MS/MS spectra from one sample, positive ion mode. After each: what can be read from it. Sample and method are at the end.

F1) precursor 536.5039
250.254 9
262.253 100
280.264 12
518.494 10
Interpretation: A weak lead: Cer 34:2;O2, C34H65NO3, [M+H]+. Estimated probability 0.53.
Annotated peaks: 250.254: C17H32N+; 262.253: C18H32N+; 280.264: C18H34NO+; 518.494: C34H64NO2+ (H2O lost)

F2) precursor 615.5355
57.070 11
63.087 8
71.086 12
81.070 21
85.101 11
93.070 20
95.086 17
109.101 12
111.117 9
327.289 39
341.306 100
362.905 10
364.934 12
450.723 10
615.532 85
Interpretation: Candidate ion formulas, none certain: C40H71O4+ 0.85. Top candidate: [M+H]+ of C40H70O4. Under C40H71O4+: fragments: 341.306 C21H41O3+, 327.289 C20H39O3+, 111.117 C8H15+, 109.101 C8H13+, 95.086 C7H11+, 93.070 C7H9+, 85.101 C6H13+, 81.070 C6H9+, 71.086 C5H11+, 57.070 C4H9+.

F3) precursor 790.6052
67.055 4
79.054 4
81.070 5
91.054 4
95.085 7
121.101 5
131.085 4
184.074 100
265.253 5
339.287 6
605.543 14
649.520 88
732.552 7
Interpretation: By mass alone: 121.101 C9H13+, 95.085 C7H11+, 81.070 C6H9+.

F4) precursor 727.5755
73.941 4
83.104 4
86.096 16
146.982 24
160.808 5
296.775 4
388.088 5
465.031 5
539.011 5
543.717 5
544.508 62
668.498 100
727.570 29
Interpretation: C39H81N2NaO6P+; most likely C39H81N2O6P as [M+Na]+. No structure assigned. Estimated probability 0.88.
Annotated peaks: 86.096: C5H12N+; 146.982: C2H5NaO4P+; 668.498: C36H72NNaO6P+ (C3H9N lost); 727.570: C39H81N2NaO6P+ (precursor)

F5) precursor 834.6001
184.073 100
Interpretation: C48H85NO8P+; most likely C48H84NO8P as [M+H]+. No structure assigned. Estimated probability 0.88.
Annotated peaks: 184.073: C5H15NO4P+

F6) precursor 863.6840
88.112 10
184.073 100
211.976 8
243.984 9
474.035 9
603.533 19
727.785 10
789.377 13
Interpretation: A weak lead: PS O-41:1, C47H92NO9P, [M+NH4]+. Estimated probability 0.60.
Annotated peaks: 88.112: C5H14N+; 184.073: C5H15NO4P+; 603.533: C34H71N2O6+

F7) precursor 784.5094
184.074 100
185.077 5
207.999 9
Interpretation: Tentative composition C40H76NNaO10P+. Likely class: Glycerophospholipids. Estimated probability 0.67.
Annotated peaks: 207.999: C3H8NNaO6P+

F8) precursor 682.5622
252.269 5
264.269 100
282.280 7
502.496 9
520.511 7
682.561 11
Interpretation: Likely the lipid HexCer 34:1;O2 (C40H77NO8, [M+H-H2O]+). Estimated probability 0.81.
Annotated peaks: 252.269: C17H34N+; 264.269: C18H34N+; 282.280: C18H36NO+; 502.496: C34H64NO+; 520.511: C34H66NO2+; 682.561: C40H76NO7+ (precursor)

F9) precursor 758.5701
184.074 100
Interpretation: C42H81NO8P+; most likely C42H80NO8P as [M+H]+. No structure assigned. Likely class: Glycerophospholipids. Estimated probability 0.89.
Annotated peaks: 184.074: C5H15NO4P+

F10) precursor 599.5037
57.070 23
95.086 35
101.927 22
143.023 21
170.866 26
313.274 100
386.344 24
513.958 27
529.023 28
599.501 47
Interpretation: Tentative composition C37H68NaO4+. This ion alone may not settle the call. Estimated probability 0.78.
Annotated peaks: 57.070: C4H9+; 95.086: C7H11+; 313.274: C19H37O3+; 599.501: C37H68NaO4+ (precursor)

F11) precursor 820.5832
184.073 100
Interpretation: Tentative composition C47H83NO8P+. Estimated probability 0.80.
Annotated peaks: 184.073: C5H15NO4P+

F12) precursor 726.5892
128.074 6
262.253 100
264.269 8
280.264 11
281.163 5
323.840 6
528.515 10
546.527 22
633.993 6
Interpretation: Likely the lipid HexCer 36:2;O2 (C42H79NO8, [M+H]+). Estimated probability 0.71.
Annotated peaks: 262.253: C18H32N+; 264.269: C18H34N+; 280.264: C18H34NO+; 528.515: C36H66NO+; 546.527: C36H68NO2+

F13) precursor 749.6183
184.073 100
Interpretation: Likely the lipid SM 36:0;O3 (C41H85N2O7P, [M+H]+). Estimated probability 0.81.
Annotated peaks: 184.073: C5H15NO4P+

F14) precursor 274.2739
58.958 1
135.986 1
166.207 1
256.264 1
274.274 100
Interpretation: Tentative composition C16H36NO2+.

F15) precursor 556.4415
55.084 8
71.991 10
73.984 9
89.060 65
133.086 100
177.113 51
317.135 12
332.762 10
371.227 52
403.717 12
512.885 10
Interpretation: Likely Octaethylene glycol monododecyl ether, CCCCCCCCCCCCOCCOCCOCCOCCOCCOCCOCCOCCO or a close isomer (C28H58O9, [M+NH4]+). Likely class: Organooxygen compounds. Estimated probability 0.74.
Annotated peaks: 89.060: C4H9O2+; 133.086: C6H13O3+; 177.113: C8H17O4+; 371.227: C16H35O9+
Chance of each structure for C28H58O9 [M+NH4]+: Octaethylene glycol monododecyl ether, CCCCCCCCCCCCOCCOCCOCCOCCOCCOCCOCCOCCO, p=74%; none of these, p=26%

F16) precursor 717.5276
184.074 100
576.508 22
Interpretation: Composition C39H75NO8P+; not identified further. Likely class: Glycerophospholipids. The selected precursor is its M+1 isotope peak. Estimated probability 0.93.

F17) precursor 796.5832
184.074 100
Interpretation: Tentative composition C45H83NO8P+.
Annotated peaks: 184.074: C5H15NO4P+

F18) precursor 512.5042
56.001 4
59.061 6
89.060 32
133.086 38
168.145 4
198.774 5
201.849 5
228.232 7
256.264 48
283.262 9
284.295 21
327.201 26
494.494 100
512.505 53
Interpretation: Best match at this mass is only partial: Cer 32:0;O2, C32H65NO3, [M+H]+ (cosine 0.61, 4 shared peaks). Neutral losses: H2O to 494.494. By mass alone: 89.060 C4H9O2+, 59.061 C2H7N2+.

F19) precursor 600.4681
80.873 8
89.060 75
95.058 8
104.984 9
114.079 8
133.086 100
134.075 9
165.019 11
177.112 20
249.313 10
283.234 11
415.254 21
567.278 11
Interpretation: Likely Polidocanol, CCCCCCCCCCCCOCCOCCOCCOCCOCCOCCOCCOCCOCCO or a close isomer (C30H62O10, [M+NH4]+). Estimated probability 0.83.
Annotated peaks: 89.060: C4H9O2+; 133.086: C6H13O3+; 165.019: C8H5O4+; 177.112: C8H17O4+; 415.254: C18H39O10+
Chance of each structure for C30H62O10 [M+NH4]+: Polidocanol, CCCCCCCCCCCCOCCOCCOCCOCCOCCOCCOCCOCCOCCO, p=83%; none of these, p=17%

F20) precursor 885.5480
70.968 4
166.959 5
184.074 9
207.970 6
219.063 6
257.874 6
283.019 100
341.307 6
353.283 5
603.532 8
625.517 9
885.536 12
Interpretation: C45H83NaO13P+; most likely C45H83O13P as [M+Na]+. No structure assigned. Likely class: Glycerophospholipids. Estimated probability 0.86.
Annotated peaks: 166.959: C4NaO6+; 283.019: C6H13NaO9P+; 341.307: C21H41O3+; 603.532: C37H72NaO4+

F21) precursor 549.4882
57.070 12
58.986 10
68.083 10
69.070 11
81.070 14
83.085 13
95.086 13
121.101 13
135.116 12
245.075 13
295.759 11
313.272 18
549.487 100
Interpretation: Tentative composition C35H65O4+. The call may need more than this one scan. Estimated probability 0.74.
Annotated peaks: 57.070: C4H9+; 69.070: C5H9+; 81.070: C6H9+; 83.085: C6H11+; 95.086: C7H11+; 121.101: C9H13+; 135.116: C10H15+; 549.487: C35H65O4+ (precursor)

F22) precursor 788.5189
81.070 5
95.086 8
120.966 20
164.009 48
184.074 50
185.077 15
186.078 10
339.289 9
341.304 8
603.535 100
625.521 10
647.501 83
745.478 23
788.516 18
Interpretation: Tentative composition C43H76NNaO8P+. Likely class: Glycerophospholipids. Estimated probability 0.84.
Annotated peaks: 81.070: C6H9+; 95.086: C7H11+; 164.009: C2H8NNaO4P+; 341.304: C21H41O3+; 625.521: C41H69O4+; 647.501: C41H68NaO4+; 745.478: C41H71NaO8P+ (C2H5N lost); 788.516: C43H76NNaO8P+ (precursor)

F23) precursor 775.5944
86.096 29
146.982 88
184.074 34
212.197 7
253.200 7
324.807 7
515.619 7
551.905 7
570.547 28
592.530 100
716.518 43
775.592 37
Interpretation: Neutral losses: C3H9N to 716.518. By mass alone: 86.096 C5H12N+.

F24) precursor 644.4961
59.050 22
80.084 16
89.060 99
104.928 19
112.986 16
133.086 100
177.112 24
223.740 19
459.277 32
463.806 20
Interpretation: C32H70NO11+; most likely C32H66O11 as [M+NH4]+. No structure assigned. Likely class: Organooxygen compounds. Estimated probability 0.85.
Annotated peaks: 59.050: C3H7O+; 89.060: C4H9O2+; 133.086: C6H13O3+; 177.112: C8H17O4+
Chance of each structure for C32H66O11 [M+NH4]+: CCCCCCCCCCCCOCCOCCOCCOCCOCCOCCOCCOCCOCCOCCO, p=37%; CC(C)CC(C)CC(CC(C)C)OCCOCCOCCOCCOCCOCCOCCOCCOCCOCCO, p=6%; CCCCCCCCCCC(C)OCCOCCOCCOCCOCCOCCOCCOCCOCCOCCO (in silico), p=4%; none of these, p=53%

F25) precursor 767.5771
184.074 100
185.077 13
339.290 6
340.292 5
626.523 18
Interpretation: Tentative composition C44H81NO7P+. The selected precursor is its M+1 isotope peak. Estimated probability 0.85.

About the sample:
Sample origin: Homo sapiens
MS platform: Thermo Q Exactive Orbitrap
Preparation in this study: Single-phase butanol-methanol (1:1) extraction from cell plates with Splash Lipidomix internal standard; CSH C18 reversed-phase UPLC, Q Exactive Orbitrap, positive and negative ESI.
Strain: LNCaP AI
Extract: butanol-methanol (1:1)
Material: LNCaP AI cells
Method: positive polarity, reversed-phase C18
This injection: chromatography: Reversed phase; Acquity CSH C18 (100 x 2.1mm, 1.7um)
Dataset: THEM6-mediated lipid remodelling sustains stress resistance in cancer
